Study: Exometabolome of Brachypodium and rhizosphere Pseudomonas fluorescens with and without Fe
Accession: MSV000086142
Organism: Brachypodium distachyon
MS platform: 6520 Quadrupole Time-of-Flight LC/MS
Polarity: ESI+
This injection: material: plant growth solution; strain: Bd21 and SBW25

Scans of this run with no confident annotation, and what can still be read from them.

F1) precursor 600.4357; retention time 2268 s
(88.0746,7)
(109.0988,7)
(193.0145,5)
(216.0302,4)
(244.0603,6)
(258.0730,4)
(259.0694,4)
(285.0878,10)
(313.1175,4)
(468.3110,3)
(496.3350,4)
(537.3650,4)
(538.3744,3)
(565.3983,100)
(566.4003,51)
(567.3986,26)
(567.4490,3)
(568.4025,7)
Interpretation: Neutral losses: H2O + NH3 to 565.3983. Small ions: 88.0746 C4H10NO+.

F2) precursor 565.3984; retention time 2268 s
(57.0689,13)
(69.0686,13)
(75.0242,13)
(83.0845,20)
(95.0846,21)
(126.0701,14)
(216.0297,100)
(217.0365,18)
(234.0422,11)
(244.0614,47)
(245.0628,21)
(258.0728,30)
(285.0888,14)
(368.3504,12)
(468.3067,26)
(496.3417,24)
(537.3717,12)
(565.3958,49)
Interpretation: Small ions: 95.0846 C7H11+, 83.0845 C6H11+, 69.0686 C5H9+, 57.0689 C4H9+.

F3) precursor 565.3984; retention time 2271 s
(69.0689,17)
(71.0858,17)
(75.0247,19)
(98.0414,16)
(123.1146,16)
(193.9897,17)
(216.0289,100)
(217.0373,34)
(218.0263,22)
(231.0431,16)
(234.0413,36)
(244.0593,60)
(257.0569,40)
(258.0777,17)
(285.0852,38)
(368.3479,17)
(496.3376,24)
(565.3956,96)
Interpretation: Small ions: 71.0858 C5H11+, 69.0689 C5H9+.

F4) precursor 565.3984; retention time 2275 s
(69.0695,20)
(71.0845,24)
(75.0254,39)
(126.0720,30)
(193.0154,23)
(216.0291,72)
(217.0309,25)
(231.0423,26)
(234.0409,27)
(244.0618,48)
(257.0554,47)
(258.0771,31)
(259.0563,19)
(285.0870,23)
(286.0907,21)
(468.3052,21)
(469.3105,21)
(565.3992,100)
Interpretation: Small ions: 71.0845 C5H11+, 69.0695 C5H9+.

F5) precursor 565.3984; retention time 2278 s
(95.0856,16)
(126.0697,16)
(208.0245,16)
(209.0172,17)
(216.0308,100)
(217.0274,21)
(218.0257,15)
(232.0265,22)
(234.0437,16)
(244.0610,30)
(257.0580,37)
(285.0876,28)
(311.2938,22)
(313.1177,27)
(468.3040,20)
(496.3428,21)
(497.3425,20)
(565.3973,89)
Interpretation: Small ions: 95.0856 C7H11+.

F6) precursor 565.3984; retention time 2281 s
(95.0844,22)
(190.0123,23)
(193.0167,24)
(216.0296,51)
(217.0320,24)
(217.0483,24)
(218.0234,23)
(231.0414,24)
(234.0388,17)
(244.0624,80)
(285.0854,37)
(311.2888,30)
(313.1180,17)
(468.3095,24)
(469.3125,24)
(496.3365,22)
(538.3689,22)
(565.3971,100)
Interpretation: Small ions: 95.0844 C7H11+.

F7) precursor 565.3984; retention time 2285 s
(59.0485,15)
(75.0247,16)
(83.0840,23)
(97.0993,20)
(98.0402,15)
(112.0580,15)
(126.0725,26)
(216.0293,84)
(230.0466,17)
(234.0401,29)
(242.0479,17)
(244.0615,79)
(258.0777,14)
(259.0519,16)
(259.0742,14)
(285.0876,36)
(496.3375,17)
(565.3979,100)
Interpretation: Small ions: 83.0840 C6H11+, 59.0485 C3H7O+.

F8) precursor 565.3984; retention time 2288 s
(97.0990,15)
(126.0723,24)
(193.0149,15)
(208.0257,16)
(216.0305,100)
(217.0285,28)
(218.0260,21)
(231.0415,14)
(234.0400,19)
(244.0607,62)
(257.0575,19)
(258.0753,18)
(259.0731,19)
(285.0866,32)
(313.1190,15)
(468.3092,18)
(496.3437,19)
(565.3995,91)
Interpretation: No annotation.

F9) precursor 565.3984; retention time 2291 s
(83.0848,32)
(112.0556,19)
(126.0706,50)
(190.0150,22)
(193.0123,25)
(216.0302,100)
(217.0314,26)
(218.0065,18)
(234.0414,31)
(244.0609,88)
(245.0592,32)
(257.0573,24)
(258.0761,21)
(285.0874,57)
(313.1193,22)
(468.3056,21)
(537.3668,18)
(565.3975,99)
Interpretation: Neutral losses: C2H4 to 537.3668. Small ions: 83.0848 C6H11+.

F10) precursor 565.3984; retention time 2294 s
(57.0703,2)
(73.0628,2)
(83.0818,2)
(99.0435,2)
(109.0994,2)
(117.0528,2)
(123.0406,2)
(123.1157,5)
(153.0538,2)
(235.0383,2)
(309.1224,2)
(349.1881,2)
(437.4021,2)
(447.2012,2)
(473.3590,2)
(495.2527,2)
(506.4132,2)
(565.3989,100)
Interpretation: Small ions: 153.0538 C8H9O3+, 123.1157 C9H15+, 117.0528 C5H9O3+, 99.0435 C5H7O2+, 57.0703 C4H9+.

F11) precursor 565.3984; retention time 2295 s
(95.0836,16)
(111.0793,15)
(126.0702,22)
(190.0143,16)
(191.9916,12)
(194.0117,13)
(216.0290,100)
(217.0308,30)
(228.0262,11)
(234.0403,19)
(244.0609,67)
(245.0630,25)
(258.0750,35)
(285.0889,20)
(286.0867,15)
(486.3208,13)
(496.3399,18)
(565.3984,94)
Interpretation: Unassigned.

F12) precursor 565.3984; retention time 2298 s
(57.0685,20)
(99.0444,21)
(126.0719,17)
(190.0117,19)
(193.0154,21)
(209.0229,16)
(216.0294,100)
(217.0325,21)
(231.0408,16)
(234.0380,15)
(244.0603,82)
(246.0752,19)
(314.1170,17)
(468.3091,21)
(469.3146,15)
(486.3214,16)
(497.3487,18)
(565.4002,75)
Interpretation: Small ions: 57.0685 C4H9+.

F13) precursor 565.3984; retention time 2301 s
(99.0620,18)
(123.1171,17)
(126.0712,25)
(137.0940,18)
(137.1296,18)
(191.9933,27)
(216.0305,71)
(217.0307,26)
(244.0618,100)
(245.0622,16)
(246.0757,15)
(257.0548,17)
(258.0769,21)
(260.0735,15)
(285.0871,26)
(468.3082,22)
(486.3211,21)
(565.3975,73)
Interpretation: Not annotated.

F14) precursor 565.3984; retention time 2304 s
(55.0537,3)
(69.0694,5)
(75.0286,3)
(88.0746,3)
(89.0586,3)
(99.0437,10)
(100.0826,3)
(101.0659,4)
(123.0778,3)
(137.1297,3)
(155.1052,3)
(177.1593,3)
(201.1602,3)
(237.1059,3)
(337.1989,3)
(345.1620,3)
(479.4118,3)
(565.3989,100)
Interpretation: Small ions: 99.0437 C5H7O2+, 89.0586 C4H9O2+, 88.0746 C4H10NO+, 69.0694 C5H9+, 55.0537 C4H7+. Commonly read as 89.0586 (polyethylene glycol unit), though other structures fit.

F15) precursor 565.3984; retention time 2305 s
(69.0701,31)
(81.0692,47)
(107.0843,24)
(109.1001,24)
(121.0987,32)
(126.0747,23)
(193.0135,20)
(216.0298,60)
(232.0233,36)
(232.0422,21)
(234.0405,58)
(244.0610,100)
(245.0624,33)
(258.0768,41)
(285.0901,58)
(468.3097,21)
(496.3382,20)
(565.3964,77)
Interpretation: Small ions: 109.1001 C8H13+, 107.0843 C8H11+, 81.0692 C6H9+, 69.0701 C5H9+.

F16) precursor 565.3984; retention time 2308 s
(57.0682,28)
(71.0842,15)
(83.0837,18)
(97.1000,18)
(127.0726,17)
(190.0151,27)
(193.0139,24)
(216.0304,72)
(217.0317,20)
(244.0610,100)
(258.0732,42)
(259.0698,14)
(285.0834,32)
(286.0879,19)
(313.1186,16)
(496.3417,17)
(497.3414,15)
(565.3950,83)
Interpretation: Small ions: 97.1000 C7H13+, 71.0842 C5H11+.

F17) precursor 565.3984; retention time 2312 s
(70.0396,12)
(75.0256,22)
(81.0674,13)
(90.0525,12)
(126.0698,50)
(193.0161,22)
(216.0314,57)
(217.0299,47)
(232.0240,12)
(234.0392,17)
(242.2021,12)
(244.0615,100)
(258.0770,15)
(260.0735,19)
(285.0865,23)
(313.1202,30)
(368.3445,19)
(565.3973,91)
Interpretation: No annotation.

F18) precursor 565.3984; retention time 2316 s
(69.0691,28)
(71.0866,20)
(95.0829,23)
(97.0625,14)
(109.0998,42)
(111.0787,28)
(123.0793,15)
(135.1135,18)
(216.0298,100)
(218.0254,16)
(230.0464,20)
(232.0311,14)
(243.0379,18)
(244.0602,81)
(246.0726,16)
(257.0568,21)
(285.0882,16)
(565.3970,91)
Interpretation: Small ions: 109.0998 C8H13+, 69.0691 C5H9+.

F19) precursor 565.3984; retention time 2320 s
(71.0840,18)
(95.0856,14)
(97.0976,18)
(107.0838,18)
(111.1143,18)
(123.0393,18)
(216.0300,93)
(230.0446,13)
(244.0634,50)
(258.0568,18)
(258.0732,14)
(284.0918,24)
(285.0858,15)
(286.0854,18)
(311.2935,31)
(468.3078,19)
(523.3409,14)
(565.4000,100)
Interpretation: Small ions: 95.0856 C7H11+, 71.0840 C5H11+.

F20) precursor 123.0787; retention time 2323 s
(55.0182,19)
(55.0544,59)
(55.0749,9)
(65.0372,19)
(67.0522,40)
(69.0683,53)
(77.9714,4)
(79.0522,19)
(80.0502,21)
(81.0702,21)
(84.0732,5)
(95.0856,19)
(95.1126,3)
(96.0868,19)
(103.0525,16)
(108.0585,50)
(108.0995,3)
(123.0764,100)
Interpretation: Small ions: 95.0856 C7H11+, 81.0702 C6H9+, 69.0683 C5H9+, 55.0544 C4H7+.

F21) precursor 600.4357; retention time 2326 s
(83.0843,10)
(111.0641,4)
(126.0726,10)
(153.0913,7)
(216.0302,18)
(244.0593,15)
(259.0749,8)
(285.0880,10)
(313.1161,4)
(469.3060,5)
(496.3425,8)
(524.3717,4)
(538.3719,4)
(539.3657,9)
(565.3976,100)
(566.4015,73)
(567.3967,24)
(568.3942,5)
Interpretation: Neutral losses: H2O + NH3 to 565.3976. Small ions: 83.0843 C6H11+.

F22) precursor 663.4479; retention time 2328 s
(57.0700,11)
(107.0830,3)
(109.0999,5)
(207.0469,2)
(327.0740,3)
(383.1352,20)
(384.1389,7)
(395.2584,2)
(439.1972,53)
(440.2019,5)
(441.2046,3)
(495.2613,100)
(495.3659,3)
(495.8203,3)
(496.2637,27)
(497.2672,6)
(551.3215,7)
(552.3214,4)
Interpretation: Small ions: 109.0999 C8H13+, 57.0700 C4H9+. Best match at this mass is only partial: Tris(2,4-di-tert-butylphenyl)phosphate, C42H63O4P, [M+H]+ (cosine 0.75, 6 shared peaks).

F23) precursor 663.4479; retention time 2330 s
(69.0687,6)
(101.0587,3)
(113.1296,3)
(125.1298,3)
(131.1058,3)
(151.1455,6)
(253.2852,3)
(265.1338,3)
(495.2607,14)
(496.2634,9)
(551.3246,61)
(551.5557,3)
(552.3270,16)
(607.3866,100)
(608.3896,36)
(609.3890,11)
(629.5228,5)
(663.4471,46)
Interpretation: [M+H]+ of C42H63O4P, probably Tris(2,4-di-tert-butylphenyl)phosphate, CC(C)(C)c1ccc(OP(=O)(Oc2ccc(C(C)(C)C)cc2C(C)(C)C)Oc2ccc(C(C)(C)C)cc2C(C)(C)C)c(C(C)(C)C)c1. Class: Organic phosphoric acids and derivatives.
Fragment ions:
  69.0687 C5H9+
  495.2607 C30H40O4P+
  551.3246 C34H48O4P+
  607.3866 C38H56O4P+ loss of C4H8
  663.4471 C42H64O4P+ (precursor)
Chance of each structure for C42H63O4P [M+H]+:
  Tris(2,4-di-tert-butylphenyl)phosphate, CC(C)(C)c1ccc(OP(=O)(Oc2ccc(C(C)(C)C)cc2C(C)(C)C)Oc2ccc(C(C)(C)C)cc2C(C)(C)C)c(C(C)(C)C)c1 (0.84)
  other (0.16)

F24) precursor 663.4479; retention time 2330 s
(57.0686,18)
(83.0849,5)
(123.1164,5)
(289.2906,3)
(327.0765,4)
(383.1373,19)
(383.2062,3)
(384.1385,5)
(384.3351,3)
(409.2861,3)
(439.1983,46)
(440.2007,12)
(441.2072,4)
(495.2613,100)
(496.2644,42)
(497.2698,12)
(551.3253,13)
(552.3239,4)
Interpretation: Small ions: 123.1164 C9H15+, 83.0849 C6H11+, 57.0686 C4H9+.

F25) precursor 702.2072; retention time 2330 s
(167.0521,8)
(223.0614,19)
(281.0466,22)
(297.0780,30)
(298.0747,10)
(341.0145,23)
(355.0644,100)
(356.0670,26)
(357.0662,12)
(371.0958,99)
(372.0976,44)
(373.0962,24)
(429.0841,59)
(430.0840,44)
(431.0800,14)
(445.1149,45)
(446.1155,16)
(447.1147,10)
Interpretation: Reads as siloxane background ion.
